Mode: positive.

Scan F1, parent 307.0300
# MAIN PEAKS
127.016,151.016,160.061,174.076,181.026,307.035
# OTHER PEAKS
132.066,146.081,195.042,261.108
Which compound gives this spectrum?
No confident formula. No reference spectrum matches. Retention time: 2.2 min.

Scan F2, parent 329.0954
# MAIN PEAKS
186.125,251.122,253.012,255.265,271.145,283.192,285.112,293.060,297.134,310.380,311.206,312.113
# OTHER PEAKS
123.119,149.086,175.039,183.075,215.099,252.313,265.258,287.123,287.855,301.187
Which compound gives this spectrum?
Ion formula C11H18N2NaO8+; adduct and structure open. Another ion of the same compound would help confirm this. Much of the strong signal is not assigned to this ion. Retention time: 2.3 min.

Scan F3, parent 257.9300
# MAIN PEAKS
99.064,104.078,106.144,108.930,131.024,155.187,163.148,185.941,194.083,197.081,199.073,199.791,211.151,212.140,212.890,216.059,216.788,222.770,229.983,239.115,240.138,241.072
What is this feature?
No confident formula. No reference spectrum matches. Retention time: 3.4 min.

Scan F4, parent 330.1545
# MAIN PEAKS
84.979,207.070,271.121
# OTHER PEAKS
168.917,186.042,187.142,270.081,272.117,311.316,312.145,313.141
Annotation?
No confident formula. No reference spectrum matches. Retention time: 3.5 min.

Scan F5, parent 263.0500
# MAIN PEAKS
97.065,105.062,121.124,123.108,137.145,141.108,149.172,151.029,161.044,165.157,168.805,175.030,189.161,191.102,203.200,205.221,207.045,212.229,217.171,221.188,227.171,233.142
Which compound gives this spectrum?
By mass alone: 97.065 C6H9O+. No confident formula. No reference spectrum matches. Retention time: 6.0 min.

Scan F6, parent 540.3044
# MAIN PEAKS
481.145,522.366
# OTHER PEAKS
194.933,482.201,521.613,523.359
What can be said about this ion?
Ion formula C26H48NNaO7P+; adduct and structure open. A better scan would help confirm this. Much of the strong signal is not assigned to this ion. Retention time: 6.3 min.

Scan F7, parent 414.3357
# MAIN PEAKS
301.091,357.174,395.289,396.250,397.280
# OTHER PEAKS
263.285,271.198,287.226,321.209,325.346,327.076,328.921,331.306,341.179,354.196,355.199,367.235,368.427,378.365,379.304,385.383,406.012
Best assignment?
Ion formula probably C27H44NO2+. Retention time: 7.2 min.

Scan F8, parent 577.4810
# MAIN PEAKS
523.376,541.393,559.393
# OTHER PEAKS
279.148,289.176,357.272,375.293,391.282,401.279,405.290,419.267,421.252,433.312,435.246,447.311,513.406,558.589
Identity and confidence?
Ion formula C36H65O5+; adduct and structure open. A better scan would help confirm this. Much of the strong signal is not assigned to this ion. Retention time: 8.1 min.

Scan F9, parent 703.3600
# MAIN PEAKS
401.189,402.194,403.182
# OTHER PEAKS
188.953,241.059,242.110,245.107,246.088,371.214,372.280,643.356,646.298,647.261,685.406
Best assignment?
Ion formula probably C35H59O10P2+. The selected precursor is its M+2 isotope peak. Estimated probability 0.54. Retention time: 8.7 min.

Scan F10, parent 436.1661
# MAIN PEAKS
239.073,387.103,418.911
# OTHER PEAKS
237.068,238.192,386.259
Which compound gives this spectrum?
Formula candidates: C26H27ClNO3+ (score 0.17, explains 67%). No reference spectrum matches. Retention time: 10.1 min.

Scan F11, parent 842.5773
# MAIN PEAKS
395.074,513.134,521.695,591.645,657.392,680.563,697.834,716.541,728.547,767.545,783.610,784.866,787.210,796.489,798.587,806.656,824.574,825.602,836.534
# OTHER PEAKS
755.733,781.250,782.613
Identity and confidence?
Neutral losses: CO2 to 798.587, C2H5NO2 to 767.545. No confident formula. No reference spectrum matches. Retention time: 14.1 min.

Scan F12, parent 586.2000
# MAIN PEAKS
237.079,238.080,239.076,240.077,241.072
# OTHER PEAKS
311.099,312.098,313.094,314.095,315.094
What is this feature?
Formula candidates: C30H37NO7PS+ (score 0.45, explains 94%). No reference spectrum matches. Retention time: 14.3 min.

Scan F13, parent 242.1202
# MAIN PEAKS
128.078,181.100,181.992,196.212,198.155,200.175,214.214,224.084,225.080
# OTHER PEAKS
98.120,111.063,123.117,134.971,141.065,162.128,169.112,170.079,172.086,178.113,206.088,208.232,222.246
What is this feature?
By mass alone: 162.128 C11H16N+, 123.117 C9H15+. No confident formula. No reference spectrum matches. Retention time: 14.5 min.

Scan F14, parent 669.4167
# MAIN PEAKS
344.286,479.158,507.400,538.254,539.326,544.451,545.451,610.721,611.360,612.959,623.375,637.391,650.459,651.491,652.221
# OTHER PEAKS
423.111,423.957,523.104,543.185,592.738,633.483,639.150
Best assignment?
Neutral losses: CH4O to 637.391, C2H6O to 623.375. No confident formula. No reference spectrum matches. Retention time: 16.4 min.

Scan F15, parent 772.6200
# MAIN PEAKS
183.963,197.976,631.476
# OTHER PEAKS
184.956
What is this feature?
Ion formula probably C44H87NO7P+. Retention time: 21.8 min.

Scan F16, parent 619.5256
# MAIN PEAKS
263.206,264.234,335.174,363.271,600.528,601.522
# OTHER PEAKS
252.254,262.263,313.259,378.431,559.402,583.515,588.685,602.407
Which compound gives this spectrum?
Ion formula probably C37H72NaO5+. Another ion of the same compound would help confirm this. Retention time: 24.2 min.

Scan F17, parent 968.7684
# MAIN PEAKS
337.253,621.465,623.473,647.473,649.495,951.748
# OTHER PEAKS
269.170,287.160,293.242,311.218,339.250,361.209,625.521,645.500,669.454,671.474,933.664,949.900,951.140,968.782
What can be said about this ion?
Ion formula probably C63H102NO6+. Retention time: 26.3 min.

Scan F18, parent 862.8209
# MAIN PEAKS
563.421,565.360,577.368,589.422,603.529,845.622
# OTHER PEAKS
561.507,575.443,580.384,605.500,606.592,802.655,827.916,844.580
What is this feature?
Ion formula probably C55H108NO5+. Much of the strong signal is not assigned to this ion. Retention time: 28.9 min.

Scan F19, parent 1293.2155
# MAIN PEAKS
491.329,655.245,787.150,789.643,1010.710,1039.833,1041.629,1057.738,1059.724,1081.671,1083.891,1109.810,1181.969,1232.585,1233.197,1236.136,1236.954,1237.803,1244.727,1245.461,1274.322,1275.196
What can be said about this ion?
Neutral losses: C2H4O2 to 1233.197. No confident formula. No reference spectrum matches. Retention time: 29.0 min.

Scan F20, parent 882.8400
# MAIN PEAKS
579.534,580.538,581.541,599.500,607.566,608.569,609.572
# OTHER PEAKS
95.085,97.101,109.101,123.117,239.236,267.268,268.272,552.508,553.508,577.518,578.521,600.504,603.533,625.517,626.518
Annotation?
Ion formula C55H110NO6+; adduct and structure open. The selected precursor is its M+2 isotope peak. Retention time: 29.2 min.

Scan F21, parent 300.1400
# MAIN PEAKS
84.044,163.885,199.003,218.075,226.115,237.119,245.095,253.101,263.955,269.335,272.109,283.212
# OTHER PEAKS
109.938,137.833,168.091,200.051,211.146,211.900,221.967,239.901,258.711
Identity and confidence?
Neutral losses: C2H4 to 272.109. By mass alone: 84.044 C4H6NO+. No confident formula. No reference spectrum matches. Retention time: 31.5 min.

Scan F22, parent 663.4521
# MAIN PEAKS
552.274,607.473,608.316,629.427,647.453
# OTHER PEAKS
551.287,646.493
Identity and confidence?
Ion formula C42H64O4P+; adduct and structure open. A better scan would help confirm this. Much of the strong signal is not assigned to this ion. Retention time: 31.8 min.

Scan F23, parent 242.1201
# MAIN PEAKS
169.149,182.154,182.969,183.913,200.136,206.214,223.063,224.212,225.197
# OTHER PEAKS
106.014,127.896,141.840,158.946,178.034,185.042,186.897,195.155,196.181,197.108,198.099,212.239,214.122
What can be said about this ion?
Ion formula probably C12H20NO2S+. Much of the strong signal is not assigned to this ion. Retention time: 33.0 min.

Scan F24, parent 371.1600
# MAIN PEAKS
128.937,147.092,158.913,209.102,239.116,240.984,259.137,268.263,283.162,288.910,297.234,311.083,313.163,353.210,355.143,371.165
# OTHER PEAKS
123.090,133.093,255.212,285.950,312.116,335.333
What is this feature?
By mass alone: 147.092 C9H11N2+. No confident formula. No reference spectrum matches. Retention time: 33.9 min.

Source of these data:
Organism or sample type: Homo sapiens
MS platform: LTQ Velos ETD
Preparation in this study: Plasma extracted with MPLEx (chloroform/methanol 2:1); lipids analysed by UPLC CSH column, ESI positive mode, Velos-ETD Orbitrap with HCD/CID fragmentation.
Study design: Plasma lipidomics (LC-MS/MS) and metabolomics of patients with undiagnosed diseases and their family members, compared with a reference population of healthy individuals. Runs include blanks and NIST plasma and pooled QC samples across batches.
This injection: method: LC-MS/MS lipidomics, positive mode; clinical group: undiagnosed disease network participant (proband or relative); material: blood plasma
Project: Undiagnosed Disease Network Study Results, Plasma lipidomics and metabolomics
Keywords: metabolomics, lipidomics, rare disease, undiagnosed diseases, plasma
